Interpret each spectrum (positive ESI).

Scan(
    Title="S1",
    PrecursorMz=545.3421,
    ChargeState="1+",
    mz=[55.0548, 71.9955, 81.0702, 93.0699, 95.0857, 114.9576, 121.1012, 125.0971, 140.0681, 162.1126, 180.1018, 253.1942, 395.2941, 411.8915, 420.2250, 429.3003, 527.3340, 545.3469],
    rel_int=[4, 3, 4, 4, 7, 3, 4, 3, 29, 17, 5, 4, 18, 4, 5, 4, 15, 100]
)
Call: Tentative composition C30H50NaO7+. A better scan would help confirm this. Retention 4.6 min.

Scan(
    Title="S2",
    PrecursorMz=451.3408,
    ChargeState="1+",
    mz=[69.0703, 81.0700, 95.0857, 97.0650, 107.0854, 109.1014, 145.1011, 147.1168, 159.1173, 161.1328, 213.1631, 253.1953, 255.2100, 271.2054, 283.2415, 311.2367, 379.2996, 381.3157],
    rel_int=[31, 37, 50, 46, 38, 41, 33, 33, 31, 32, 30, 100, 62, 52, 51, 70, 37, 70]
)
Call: Likely formula C27H46O5 ([M+H]+, ion C27H47O5+). Likely class: Steroids and steroid derivatives. Retention 4.6 min.

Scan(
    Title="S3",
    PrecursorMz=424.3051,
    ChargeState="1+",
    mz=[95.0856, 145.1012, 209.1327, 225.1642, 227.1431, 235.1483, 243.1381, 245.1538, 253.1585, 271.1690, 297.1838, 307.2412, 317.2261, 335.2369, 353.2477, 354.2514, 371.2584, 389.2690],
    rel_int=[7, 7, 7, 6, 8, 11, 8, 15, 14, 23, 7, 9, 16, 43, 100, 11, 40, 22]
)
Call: Tentatively 7-Ketodeoxycholic acid, CC(CCC(=O)O)C1CCC2C3C(=O)CC4CC(O)CCC4(C)C3CC(O)C12C (C24H38O5, [M+NH4]+). Likely class: Steroids and steroid derivatives. Retention 4.6 min.
Ranked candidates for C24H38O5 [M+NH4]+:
  7-Ketodeoxycholic acid, CC(CCC(=O)O)C1CCC2C3C(=O)CC4CC(O)CCC4(C)C3CC(O)C12C (66%)
  something else (34%)

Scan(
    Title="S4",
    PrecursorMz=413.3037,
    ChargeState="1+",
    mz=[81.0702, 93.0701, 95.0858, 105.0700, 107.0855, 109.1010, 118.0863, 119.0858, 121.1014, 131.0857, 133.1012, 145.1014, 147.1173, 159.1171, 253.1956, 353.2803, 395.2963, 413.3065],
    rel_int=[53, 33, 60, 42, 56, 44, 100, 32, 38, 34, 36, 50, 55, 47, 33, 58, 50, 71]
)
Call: Composition C27H41O3+; not identified further. Likely class: Steroids and steroid derivatives. Retention 4.6 min.

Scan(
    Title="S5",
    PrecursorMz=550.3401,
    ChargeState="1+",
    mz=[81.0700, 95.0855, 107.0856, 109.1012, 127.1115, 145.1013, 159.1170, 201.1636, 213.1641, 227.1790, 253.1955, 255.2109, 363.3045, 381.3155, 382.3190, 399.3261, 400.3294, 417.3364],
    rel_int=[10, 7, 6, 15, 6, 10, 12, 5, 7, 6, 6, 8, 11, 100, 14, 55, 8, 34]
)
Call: Likely formula C27H48O8S ([M+NH4]+, ion C27H52NO8S+). Retention 4.6 min.

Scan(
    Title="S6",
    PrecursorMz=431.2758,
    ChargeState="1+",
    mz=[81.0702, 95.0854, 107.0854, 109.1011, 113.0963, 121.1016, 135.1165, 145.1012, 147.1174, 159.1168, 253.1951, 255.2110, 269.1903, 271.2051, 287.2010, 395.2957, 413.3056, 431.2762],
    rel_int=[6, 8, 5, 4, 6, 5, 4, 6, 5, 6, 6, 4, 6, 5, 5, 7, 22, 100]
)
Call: Likely formula C24H40O5 ([M+Na]+, ion C24H40NaO5+). Likely class: Steroids and steroid derivatives. Retention 4.7 min.
Ranked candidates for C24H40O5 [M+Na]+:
  cholic acid, CC(CCC(=O)O)C1CCC2C3C(O)CC4CC(O)CCC4(C)C3CC(O)C12C (22%)
  CC(C(=O)OCCO)C1CCC2C3C(O)CC4CC(O)CCC4(C)C3CCC12C (5%)
  3alpha,11beta,12beta-Trihydroxy-5beta-cholan-24-oic Acid, CC(CCC(=O)O)C1CCC2C3CCC4CC(O)CCC4(C)C3C(O)C(O)C12C (4%)
  6a,12a-Dihydroxylithocholic acid, CC(CCC(=O)O)C1CCC2C3CC(O)C4CC(O)CCC4(C)C3CC(O)C12C (4%)
  1,3,12-Trihydroxycholan-24-oic acid, CC(CCC(=O)O)C1CCC2C3CCC4CC(O)CC(O)C4(C)C3CC(O)C12C (3%)
  something else (62%)

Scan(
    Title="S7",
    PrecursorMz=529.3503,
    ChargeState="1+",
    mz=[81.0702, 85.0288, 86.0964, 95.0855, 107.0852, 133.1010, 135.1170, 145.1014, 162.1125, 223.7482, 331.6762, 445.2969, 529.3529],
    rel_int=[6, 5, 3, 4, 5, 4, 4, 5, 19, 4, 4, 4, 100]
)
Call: Candidate ion formulas, none certain: C27H49N2O8+ (score 0.08, explains 86%). Fragments with one fitting formula: 145.1014 C11H13+, 135.1170 C10H15+, 133.1010 C10H13+, 107.0852 C8H11+, 95.0855 C7H11+, 86.0964 C5H12N+, 85.0288 C4H5O2+, 81.0702 C6H9+. Commonly read as 86.0964 (leucine or isoleucine immonium), though other structures fit. Retention 4.7 min.

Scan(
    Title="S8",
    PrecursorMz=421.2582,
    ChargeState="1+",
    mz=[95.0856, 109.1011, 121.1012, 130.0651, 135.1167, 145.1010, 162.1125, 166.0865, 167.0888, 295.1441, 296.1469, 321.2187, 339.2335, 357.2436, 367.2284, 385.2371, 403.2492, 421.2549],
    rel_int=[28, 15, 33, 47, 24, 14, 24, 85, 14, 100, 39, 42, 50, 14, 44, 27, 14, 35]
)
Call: Tentative composition C24H37O6+. Retention 4.7 min.

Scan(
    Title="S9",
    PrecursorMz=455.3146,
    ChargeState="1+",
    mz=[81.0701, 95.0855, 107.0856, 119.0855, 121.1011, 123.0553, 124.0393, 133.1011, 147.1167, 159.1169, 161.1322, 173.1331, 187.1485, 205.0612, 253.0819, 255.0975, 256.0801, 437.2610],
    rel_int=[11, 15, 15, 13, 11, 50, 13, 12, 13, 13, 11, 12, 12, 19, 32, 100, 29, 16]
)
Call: Tentative composition C29H43O4+. Some main peaks are unassigned, so the spectrum may be mixed. Retention 4.7 min.

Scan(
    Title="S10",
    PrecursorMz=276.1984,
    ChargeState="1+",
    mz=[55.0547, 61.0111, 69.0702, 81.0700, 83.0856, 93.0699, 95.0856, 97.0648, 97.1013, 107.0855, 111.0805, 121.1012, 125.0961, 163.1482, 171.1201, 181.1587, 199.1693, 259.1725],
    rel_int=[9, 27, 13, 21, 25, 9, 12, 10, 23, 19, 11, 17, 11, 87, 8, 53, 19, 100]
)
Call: Candidate ion formulas, none certain: C14H30NO2S+ (score 0.48, explains 100%). Losses from the precursor: NH3 to 259.1725. Fragments with one fitting formula: 97.1013 C7H13+, 83.0856 C6H11+, 69.0702 C5H9+, 55.0547 C4H7+. Retention 4.8 min.

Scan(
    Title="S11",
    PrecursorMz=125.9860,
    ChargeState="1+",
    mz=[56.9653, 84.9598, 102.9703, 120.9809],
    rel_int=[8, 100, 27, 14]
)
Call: Probably not a sample metabolite as such: calcium adduct ion, CaC3H4NO2+. Retention 4.8 min.

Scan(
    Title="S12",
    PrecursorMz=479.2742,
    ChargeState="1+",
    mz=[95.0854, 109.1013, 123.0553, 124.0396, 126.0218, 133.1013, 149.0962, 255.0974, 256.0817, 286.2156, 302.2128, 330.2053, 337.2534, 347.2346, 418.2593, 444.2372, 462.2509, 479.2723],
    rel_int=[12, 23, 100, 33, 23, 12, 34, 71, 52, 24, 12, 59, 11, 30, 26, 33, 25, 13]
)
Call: Tentative composition C25H39N2O7+. A better scan would help confirm this. Retention 4.8 min.

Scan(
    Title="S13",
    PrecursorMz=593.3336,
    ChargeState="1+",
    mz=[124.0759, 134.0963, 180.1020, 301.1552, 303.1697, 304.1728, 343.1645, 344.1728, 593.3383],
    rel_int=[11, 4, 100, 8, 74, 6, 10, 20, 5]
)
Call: Tentatively Urobilinogen, CCC1=C(C)C(Cc2[nH]c(Cc3[nH]c(CC4NC(=O)C(C)=C4CC)c(C)c3CCC(=O)O)c(CCC(=O)O)c2C)NC1=O (C33H44N4O6, [M+H]+). Likely class: Tetrapyrroles and derivatives. Retention 4.8 min.
Ranked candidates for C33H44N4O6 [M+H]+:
  Urobilinogen, CCC1=C(C)C(Cc2[nH]c(Cc3[nH]c(CC4NC(=O)C(C)=C4CC)c(C)c3CCC(=O)O)c(CCC(=O)O)c2C)NC1=O (64%)
  CCC1=C(C)C(Cc2[nH]c(Cc3[nH]c(CC4NC(=O)C(CC)=C4C)c(C)c3CCC(=O)O)c(CCC(=O)O)c2C)NC1=O (6%)
  something else (30%)

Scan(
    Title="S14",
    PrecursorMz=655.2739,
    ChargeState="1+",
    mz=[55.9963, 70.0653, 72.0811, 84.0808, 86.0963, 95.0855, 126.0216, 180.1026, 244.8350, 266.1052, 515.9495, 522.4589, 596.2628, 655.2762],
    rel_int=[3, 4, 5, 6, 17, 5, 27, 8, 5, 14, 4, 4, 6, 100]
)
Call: Tentative composition C36H39N4O8+. A better scan would help confirm this. Retention 4.8 min.

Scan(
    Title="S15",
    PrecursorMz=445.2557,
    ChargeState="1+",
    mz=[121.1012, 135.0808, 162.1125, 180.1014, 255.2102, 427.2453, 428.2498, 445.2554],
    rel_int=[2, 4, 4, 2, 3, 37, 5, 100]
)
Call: Likely formula C24H38O6 ([M+Na]+, ion C24H38NaO6+). Retention 4.8 min.
